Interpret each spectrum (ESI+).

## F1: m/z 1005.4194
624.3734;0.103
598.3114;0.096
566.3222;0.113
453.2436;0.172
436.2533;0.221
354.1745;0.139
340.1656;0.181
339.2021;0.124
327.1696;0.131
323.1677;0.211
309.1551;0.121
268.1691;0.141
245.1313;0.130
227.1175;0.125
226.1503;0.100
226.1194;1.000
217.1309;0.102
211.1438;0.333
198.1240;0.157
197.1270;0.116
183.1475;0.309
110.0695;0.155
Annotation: No confident match or formula. Observed at 5.2 min.

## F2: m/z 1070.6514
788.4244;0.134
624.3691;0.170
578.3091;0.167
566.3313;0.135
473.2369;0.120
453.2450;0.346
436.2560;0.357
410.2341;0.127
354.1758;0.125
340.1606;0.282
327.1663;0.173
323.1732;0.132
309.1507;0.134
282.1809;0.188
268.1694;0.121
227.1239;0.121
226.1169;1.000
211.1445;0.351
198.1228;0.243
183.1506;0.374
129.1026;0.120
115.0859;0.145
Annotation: Small ions: 129.1026 C6H13N2O+, 115.0859 C5H11N2O+. Observed at 5.3 min.

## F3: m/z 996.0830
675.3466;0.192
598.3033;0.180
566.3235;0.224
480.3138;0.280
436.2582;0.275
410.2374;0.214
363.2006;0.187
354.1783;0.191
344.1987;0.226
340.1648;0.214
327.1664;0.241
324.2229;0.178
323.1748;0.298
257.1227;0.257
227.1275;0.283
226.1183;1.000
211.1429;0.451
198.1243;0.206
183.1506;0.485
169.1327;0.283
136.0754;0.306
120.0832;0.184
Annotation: Not annotated. Observed at 5.4 min.

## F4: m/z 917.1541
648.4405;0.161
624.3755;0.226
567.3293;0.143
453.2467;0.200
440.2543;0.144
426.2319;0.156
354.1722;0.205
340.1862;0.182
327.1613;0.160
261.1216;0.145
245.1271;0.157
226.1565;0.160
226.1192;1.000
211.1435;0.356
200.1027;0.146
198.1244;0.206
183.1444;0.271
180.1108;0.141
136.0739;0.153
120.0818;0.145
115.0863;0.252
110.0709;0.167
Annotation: Small ions: 115.0863 C5H11N2O+, 110.0709 C5H8N3+. Observed at 5.5 min.

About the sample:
Source: Homo sapiens
Acquired on: maXis
Run details: method: positive ESI, C18 RP-UPLC, maXis Impact, 5 uL injection; extract: methanol-water (4:1); clinical group: healthy; material: breast milk
